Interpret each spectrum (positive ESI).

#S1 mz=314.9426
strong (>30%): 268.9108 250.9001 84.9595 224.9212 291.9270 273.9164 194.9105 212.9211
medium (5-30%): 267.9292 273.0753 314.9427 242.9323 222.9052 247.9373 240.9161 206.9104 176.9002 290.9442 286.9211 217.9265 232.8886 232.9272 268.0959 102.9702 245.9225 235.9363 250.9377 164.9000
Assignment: Likely inorganic or metal-containing ion. RT 12.2 min.

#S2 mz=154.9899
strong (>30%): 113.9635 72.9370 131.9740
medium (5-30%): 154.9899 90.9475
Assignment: Likely inorganic or metal-containing ion. RT 12.3 min.

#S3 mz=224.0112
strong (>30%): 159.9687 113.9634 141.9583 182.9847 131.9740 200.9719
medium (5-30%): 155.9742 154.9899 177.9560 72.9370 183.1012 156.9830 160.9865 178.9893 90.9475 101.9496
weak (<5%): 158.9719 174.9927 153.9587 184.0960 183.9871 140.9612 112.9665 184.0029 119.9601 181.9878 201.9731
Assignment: Likely inorganic or metal-containing ion. RT 12.2 min.

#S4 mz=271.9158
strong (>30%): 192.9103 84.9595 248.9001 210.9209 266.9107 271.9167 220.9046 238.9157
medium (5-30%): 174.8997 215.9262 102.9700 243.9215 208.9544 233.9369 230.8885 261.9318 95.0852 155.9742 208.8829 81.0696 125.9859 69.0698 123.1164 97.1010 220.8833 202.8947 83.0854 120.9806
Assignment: Likely inorganic or metal-containing ion. RT 12.3 min.

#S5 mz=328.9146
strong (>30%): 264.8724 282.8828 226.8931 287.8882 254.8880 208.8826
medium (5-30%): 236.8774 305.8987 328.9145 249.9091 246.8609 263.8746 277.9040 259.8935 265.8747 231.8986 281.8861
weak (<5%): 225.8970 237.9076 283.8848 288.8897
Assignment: Likely inorganic or metal-containing ion. RT 12.2 min.

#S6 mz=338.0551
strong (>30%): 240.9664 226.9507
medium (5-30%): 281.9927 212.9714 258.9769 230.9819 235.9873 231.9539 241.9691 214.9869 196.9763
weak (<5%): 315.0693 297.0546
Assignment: Likely inorganic or metal-containing ion. RT 12.2 min.

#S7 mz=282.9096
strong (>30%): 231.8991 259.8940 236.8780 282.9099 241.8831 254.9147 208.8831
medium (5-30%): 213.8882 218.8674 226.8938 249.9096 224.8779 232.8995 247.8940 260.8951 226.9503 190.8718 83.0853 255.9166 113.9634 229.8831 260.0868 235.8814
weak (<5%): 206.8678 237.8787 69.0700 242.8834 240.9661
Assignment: Likely inorganic or metal-containing ion. RT 12.2 min.

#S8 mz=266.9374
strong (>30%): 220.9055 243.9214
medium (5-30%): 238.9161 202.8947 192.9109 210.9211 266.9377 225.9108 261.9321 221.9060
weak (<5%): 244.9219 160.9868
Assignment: Likely inorganic or metal-containing ion. RT 12.2 min.

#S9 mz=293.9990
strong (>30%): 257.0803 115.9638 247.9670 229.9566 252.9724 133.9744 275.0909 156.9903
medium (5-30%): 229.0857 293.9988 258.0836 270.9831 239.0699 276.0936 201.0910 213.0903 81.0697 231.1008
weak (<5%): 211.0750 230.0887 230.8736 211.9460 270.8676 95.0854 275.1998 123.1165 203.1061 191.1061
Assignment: Likely inorganic or metal-containing ion. This scan alone may not settle the call. RT 12.2 min.

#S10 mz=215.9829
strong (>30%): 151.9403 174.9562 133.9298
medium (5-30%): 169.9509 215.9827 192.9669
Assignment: Likely inorganic or metal-containing ion. RT 12.2 min.

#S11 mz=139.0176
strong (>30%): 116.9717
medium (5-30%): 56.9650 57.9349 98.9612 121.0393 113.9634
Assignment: Likely inorganic or metal-containing ion. RT 12.2 min.

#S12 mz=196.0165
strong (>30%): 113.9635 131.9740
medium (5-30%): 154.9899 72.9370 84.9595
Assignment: Likely inorganic or metal-containing ion. RT 12.3 min.

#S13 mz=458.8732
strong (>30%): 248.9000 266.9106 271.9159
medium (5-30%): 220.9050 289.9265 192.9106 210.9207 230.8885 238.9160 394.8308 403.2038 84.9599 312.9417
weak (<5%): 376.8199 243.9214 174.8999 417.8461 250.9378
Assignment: Likely inorganic or metal-containing ion. RT 12.2 min.

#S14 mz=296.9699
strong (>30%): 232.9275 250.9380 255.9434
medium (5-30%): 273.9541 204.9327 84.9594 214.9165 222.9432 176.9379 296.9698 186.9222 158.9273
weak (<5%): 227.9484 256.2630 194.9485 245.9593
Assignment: Likely inorganic or metal-containing ion. RT 12.2 min.

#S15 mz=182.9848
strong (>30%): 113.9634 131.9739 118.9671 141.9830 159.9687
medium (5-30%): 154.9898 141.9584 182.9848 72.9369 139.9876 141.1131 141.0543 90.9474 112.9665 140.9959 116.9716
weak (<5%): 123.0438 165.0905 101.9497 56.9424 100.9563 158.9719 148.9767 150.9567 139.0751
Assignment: Likely inorganic or metal-containing ion. RT 12.2 min.

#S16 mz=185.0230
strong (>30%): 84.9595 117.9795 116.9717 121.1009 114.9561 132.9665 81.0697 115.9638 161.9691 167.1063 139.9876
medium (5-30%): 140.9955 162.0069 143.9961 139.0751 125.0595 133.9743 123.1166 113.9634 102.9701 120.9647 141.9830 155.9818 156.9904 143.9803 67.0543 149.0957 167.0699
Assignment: Likely inorganic or metal-containing ion. This scan alone may not settle the call. RT 12.2 min.

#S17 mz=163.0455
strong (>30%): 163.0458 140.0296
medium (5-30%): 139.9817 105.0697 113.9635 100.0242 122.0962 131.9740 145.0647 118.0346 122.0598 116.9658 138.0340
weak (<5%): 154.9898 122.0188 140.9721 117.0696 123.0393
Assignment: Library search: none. No formula scored well. RT 12.3 min.

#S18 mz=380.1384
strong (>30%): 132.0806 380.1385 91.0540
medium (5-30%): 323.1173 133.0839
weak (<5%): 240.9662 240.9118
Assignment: Likely Benzomalvin B, CN1C(=O)c2ccccc2-n2c(nc3ccccc3c2=O)C1=Cc1ccccc1 (C24H17N3O2, [M+H]+). RT 12.3 min.
Peaks:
- 380.1385 C24H18N3O2+ (precursor)
- 323.1173 C22H15N2O+ (loss of C2H3NO)
- 132.0806 C9H10N+
- 91.0540 C7H7+ benzyl/tropylium
Candidates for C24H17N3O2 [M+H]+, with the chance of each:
- Benzomalvin B, CN1C(=O)c2ccccc2-n2c(nc3ccccc3c2=O)C1=Cc1ccccc1 0.73
- something else 0.27

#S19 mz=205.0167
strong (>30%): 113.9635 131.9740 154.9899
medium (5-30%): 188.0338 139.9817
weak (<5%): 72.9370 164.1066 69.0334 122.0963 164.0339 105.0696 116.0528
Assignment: Reads as iron adduct ion (FeC7H9N4+). RT 12.2 min.

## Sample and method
Instrument: Q Exactive
Preparation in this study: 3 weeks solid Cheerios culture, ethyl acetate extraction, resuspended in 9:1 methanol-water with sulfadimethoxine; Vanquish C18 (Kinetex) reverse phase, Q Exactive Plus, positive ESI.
Run type: pooled QC
Method: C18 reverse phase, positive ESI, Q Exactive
Title: Chemical and Genetic Fungal Diversity
